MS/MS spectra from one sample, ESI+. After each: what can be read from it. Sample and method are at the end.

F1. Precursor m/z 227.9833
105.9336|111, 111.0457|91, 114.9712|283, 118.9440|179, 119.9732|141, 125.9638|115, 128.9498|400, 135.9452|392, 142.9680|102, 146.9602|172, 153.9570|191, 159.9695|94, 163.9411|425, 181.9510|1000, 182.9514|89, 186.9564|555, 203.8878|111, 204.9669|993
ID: Likely inorganic or metal-containing ion. Estimated probability 0.80. tR 11.0 min.

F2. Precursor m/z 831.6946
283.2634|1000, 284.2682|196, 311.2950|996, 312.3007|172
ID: Tentative composition C48H95O10+. This ion alone may not settle the call. Estimated probability 0.67. tR 11.9 min.
Peak assignments: 283.2634 C18H35O2+ | 311.2950 C20H39O2+

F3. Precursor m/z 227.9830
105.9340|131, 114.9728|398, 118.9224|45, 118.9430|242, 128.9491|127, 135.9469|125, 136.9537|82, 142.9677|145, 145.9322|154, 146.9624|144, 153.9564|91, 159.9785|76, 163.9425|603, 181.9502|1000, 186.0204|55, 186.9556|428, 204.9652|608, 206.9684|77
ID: Likely inorganic or metal-containing ion. Estimated probability 0.80. tR 11.0 min.

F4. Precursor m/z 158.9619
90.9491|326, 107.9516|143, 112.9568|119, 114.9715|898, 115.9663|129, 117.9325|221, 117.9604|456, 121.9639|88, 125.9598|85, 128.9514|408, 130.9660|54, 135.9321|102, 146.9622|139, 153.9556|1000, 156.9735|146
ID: Likely inorganic or metal-containing ion. Estimated probability 0.80. tR 12.8 min.

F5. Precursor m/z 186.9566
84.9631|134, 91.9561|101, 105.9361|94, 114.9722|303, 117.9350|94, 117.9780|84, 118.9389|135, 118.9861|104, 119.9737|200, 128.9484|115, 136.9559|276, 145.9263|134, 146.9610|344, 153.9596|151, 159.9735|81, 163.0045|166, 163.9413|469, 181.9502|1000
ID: Likely inorganic or metal-containing ion. Estimated probability 0.80. tR 12.9 min.

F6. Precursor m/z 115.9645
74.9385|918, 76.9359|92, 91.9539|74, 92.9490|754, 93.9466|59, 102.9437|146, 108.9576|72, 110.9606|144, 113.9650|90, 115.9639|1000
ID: Likely inorganic or metal-containing ion. Estimated probability 0.80. tR 12.8 min.

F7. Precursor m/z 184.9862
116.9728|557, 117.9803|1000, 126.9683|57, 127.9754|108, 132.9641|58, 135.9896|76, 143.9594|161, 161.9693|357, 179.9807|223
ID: Likely inorganic or metal-containing ion. Estimated probability 0.80. tR 12.8 min.

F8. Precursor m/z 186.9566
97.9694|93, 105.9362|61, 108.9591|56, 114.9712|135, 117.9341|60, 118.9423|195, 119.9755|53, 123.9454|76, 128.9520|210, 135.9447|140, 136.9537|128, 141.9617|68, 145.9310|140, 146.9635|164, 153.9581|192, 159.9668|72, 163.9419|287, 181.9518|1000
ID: Likely inorganic or metal-containing ion. Estimated probability 0.80. tR 11.1 min.

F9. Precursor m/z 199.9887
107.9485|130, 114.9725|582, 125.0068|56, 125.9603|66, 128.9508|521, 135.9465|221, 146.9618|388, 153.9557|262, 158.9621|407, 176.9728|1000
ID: Likely inorganic or metal-containing ion. Estimated probability 0.80. tR 12.9 min.

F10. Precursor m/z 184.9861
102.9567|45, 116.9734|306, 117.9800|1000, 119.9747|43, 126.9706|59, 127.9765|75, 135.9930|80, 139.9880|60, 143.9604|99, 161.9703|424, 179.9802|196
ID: Likely inorganic or metal-containing ion. Estimated probability 0.80. tR 12.8 min.

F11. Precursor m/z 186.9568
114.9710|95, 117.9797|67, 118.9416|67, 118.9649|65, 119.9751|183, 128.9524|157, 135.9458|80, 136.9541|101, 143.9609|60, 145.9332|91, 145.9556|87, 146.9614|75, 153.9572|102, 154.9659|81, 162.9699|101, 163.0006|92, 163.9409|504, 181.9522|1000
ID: Likely inorganic or metal-containing ion. Estimated probability 0.80. tR 12.9 min.

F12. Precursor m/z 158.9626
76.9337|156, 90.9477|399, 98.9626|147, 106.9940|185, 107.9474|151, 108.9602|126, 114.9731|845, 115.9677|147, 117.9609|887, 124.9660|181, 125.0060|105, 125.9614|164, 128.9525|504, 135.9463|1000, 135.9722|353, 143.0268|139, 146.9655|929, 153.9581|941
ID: Likely inorganic or metal-containing ion. Estimated probability 0.80. tR 12.8 min.

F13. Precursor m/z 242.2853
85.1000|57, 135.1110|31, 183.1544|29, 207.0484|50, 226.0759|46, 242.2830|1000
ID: Tentative composition C16H36N+. tR 11.7 min.

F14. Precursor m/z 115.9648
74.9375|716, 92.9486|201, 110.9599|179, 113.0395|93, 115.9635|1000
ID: Likely inorganic or metal-containing ion. Estimated probability 0.80. tR 12.8 min.

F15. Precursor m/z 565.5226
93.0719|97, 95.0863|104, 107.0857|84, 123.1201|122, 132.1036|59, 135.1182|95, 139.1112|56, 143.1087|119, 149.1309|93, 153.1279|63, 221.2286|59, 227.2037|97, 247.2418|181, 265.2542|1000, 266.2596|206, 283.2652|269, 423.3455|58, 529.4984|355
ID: Tentative composition C36H69O4+. This scan alone may not settle the call. Estimated probability 0.67. tR 11.9 min.
Peak assignments: 95.0863 C7H11+ | 107.0857 C8H11+ | 135.1182 C10H15+ | 139.1112 C9H15O+ | 153.1279 C10H17O+ | 247.2418 C18H31+ | 265.2542 C18H33O+ | 283.2652 C18H35O2+ | 423.3455 C26H47O4+ (loss of C10H22) | 529.4984 C36H65O2+ (loss of 2 H2O)

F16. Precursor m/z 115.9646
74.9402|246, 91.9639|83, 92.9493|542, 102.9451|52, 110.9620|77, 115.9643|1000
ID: Likely inorganic or metal-containing ion. Estimated probability 0.80. tR 12.8 min.

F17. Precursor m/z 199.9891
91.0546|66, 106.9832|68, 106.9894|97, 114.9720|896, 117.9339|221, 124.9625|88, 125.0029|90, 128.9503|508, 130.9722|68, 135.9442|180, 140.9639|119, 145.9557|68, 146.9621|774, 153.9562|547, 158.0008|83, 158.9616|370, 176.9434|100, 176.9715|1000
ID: Likely inorganic or metal-containing ion. Estimated probability 0.80. tR 12.9 min.

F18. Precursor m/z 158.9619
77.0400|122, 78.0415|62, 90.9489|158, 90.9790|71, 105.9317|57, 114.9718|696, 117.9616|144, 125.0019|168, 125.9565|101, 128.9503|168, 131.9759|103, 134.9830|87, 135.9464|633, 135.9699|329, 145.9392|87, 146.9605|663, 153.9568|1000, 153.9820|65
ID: Likely inorganic or metal-containing ion. Estimated probability 0.80. tR 12.7 min.

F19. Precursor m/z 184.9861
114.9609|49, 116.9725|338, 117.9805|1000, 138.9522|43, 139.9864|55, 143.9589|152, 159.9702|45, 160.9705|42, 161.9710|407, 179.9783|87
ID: Likely inorganic or metal-containing ion. Estimated probability 0.80. tR 12.7 min.

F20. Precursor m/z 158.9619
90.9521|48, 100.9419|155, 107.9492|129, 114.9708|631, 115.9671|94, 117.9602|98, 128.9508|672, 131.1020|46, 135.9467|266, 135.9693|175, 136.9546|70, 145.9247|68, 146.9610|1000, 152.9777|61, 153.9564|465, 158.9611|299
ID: Likely inorganic or metal-containing ion. Estimated probability 0.80. tR 12.8 min.

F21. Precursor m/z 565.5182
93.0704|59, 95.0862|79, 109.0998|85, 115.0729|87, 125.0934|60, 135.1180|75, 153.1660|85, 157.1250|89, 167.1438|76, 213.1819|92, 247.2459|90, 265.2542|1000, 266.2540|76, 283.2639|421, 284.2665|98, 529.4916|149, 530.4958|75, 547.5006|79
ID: Ion formula C36H69O4+; adduct and structure open. Class: Fatty Acyls. This scan alone may not settle the call. Estimated probability 0.98. tR 11.8 min.
Peak assignments: 93.0704 C7H9+ | 95.0862 C7H11+ | 135.1180 C10H15+ | 167.1438 C11H19O+ | 265.2542 C18H33O+ | 283.2639 C18H35O2+

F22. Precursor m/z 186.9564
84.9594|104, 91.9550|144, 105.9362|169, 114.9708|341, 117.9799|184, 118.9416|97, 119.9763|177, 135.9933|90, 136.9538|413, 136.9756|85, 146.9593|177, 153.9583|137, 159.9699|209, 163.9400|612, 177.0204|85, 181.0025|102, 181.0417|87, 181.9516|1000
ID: Likely inorganic or metal-containing ion. Estimated probability 0.80. tR 12.8 min.

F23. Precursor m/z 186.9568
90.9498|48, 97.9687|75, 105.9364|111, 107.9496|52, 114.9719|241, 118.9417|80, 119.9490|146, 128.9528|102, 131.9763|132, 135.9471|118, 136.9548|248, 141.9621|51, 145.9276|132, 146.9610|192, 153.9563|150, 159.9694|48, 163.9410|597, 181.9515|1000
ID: Likely inorganic or metal-containing ion. Estimated probability 0.80. tR 11.1 min.

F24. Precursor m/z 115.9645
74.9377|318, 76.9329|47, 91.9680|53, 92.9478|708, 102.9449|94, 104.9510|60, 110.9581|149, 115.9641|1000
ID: Likely inorganic or metal-containing ion. Estimated probability 0.80. tR 12.8 min.

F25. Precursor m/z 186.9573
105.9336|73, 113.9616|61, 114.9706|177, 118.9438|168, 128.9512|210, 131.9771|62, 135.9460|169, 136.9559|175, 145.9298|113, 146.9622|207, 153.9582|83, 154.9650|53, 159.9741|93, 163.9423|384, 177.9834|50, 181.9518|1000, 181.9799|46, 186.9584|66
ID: Likely inorganic or metal-containing ion. Estimated probability 0.80. tR 13.0 min.

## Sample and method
Source: Homo sapiens
Mass spectrometer: maXis
Extract: 90% ethanol
Material: feces (swab extract)
Data set: AMG 500 09202016
Keywords: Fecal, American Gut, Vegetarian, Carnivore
